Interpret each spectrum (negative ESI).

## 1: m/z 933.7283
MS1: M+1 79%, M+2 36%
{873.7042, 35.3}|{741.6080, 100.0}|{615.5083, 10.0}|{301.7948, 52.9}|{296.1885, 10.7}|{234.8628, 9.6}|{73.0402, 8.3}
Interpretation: Precursor loses C2H4O2 to 873.7042. No confident formula. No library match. RT = 715 s CE 40.

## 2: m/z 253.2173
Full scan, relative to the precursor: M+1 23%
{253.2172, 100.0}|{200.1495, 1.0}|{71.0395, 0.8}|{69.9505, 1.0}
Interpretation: Ion formula probably C16H29O2-. A better scan would help confirm this. RT = 715 s CE 40.

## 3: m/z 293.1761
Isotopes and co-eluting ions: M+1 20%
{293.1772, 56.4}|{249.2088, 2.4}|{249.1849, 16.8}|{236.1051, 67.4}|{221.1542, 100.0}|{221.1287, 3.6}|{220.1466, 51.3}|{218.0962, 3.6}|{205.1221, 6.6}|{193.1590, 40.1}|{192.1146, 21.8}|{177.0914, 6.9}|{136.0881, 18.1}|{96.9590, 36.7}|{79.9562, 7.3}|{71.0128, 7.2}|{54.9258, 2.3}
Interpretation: Precursor loses CO2 to 249.1849. Ranked ion formulas (unconfirmed): C17H25O4- (41% of fragment height). Assuming C17H25O4-: peaks explained: 249.1849 C16H25O2-, 221.1542 C14H21O2-, 193.1590 C13H21O-, 177.0914 C11H13O2-. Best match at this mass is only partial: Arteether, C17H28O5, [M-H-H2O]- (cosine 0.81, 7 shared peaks). RT = 715 s CE 40.

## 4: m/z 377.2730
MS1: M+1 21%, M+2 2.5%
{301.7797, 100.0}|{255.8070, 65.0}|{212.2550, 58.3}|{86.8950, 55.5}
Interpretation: Ion formula probably C20H41O4S-. Another ion of the same compound would help confirm this. Some main peaks are unassigned, so the spectrum may be mixed. RT = 716 s CE 40.

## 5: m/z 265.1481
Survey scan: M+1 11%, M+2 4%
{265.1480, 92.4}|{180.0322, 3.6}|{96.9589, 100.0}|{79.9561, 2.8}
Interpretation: Ion formula probably C12H25O4S-. RT = 716 s CE 40.

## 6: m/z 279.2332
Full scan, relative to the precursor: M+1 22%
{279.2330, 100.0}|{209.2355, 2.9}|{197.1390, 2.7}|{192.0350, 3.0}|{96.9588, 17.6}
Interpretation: Ion formula probably C18H31O2-. RT = 716 s CE 40.

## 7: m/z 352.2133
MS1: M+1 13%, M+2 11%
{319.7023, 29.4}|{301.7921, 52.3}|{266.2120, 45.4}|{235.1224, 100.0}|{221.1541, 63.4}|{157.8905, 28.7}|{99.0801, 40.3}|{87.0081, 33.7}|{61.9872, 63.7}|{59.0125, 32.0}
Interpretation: Ion formula probably C19H30NO5-. A better scan would help confirm this. RT = 716 s CE 40.

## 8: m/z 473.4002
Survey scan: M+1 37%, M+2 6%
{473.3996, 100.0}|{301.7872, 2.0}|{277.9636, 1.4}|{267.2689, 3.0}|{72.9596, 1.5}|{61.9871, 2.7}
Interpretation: Ion formula probably C31H53O3-. RT = 716 s CE 40.

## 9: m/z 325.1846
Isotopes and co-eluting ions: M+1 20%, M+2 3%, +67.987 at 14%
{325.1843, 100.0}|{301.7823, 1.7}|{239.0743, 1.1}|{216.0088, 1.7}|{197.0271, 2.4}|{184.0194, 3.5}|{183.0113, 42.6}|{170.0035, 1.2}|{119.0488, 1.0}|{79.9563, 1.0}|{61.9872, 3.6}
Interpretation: Tentatively 4-dodecan-6-ylbenzenesulfonic acid, CCCCCCC(CCCCC)c1ccc(S(=O)(=O)O)cc1 or a related isomer (C18H30O3S, [M-H]-). Likely class: Benzene and substituted derivatives. Estimated probability 0.52. RT = 717 s CE 40.
Peaks:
325.1843 = C18H29O3S- precursor
197.0271 = C9H9O3S-
183.0113 = C8H7O3S-
Structure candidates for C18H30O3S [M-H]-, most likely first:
4-dodecan-3-ylbenzenesulfonic acid, CCCCCCCCCC(CC)c1ccc(S(=O)(=O)O)cc1, p=0.30
4-dodecan-2-ylbenzenesulfonic acid, CCCCCCCCCCC(C)c1ccc(S(=O)(=O)O)cc1, p=0.09
4-dodecan-6-ylbenzenesulfonic acid, CCCCCCC(CCCCC)c1ccc(S(=O)(=O)O)cc1, p=0.03
4-(4,6,8-trimethylnonan-3-yl)benzenesulfonic acid, CCC(c1ccc(S(=O)(=O)O)cc1)C(C)CC(C)CC(C)C, p=0.03
other, p=0.55

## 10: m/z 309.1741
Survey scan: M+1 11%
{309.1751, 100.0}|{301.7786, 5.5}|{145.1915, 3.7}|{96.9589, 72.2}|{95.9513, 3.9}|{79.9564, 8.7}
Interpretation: Ion formula C14H29O5S-; adduct and structure open. A better scan would help confirm this. RT = 717 s CE 40.

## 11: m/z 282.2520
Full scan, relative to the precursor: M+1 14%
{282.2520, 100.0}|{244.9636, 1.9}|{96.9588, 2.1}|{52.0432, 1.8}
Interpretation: Ion formula probably C18H33O2-. The selected precursor is its M+1 isotope peak. RT = 717 s CE 40.

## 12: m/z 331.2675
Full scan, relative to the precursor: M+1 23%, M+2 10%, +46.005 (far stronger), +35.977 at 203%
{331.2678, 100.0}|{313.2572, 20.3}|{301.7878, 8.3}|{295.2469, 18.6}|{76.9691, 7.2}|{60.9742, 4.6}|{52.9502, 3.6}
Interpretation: Ion formula probably C19H39O2S-. A better scan would help confirm this. Estimated probability 0.71. RT = 718 s CE 40.
Peaks:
331.2678 = C19H39O2S- precursor
313.2572 = C19H37OS- (H2O lost)
295.2469 = C19H35S- (2 H2O lost)

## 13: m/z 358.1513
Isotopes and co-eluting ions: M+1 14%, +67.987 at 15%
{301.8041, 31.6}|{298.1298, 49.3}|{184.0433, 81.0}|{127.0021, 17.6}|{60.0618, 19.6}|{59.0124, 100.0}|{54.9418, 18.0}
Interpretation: Ion formula probably C16H24NO8-. Some main peaks are unassigned, so the spectrum may be mixed. RT = 718 s CE 40.

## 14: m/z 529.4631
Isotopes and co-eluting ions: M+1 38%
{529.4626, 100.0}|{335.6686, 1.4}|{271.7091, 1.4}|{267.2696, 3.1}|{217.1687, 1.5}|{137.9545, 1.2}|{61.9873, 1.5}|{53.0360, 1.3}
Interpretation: Ion formula C35H61O3-; adduct and structure open. A better scan would help confirm this. RT = 718 s CE 40.

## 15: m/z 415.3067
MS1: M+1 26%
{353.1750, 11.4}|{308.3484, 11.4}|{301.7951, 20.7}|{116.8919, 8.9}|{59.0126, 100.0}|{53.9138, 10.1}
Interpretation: Ion formula probably C23H43O6-. A better scan would help confirm this. RT = 718 s CE 40.

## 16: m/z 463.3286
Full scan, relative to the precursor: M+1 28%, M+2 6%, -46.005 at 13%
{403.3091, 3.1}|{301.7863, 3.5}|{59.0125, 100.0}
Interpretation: Ion formula probably C24H47O8-. A better scan would help confirm this. RT = 719 s CE 40.

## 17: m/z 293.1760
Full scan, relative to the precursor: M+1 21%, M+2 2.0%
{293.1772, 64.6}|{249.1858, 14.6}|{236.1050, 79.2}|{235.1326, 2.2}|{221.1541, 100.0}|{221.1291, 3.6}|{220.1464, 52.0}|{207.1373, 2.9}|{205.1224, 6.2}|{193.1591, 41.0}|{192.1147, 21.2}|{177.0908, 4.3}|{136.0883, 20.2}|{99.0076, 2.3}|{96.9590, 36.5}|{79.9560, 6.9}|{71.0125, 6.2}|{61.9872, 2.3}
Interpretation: Precursor loses CO2 to 249.1858. Ranked ion formulas (unconfirmed): C17H25O4- (50% of fragment height). Assuming C17H25O4-: fragments: 249.1858 C16H25O2-, 221.1541 C14H21O2-, 205.1224 C13H17O2-, 193.1591 C13H21O-. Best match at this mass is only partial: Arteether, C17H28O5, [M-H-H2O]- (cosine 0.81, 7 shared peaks). RT = 720 s CE 40.

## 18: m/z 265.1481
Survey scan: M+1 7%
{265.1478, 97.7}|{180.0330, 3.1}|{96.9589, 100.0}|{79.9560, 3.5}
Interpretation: Ion formula C12H25O4S-; adduct and structure open. A better scan would help confirm this. RT = 720 s CE 40.

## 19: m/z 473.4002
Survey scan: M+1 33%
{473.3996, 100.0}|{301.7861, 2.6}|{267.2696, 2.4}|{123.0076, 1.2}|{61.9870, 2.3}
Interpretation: Ion formula probably C31H53O3-. A better scan would help confirm this. RT = 721 s CE 40.

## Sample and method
Organism or sample type: Homo sapiens
Instrument: Thermo Q Exactive HF hybrid Orbitrap
Preparation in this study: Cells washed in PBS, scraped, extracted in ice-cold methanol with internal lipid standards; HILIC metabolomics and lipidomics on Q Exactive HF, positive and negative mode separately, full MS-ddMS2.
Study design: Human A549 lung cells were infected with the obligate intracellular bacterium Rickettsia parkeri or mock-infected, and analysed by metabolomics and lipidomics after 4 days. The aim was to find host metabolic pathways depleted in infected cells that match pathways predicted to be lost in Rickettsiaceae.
Strain: A549
Treatment: mock infection (DMEM only)
Material: A549 cells
Time: 4 days
Dataset: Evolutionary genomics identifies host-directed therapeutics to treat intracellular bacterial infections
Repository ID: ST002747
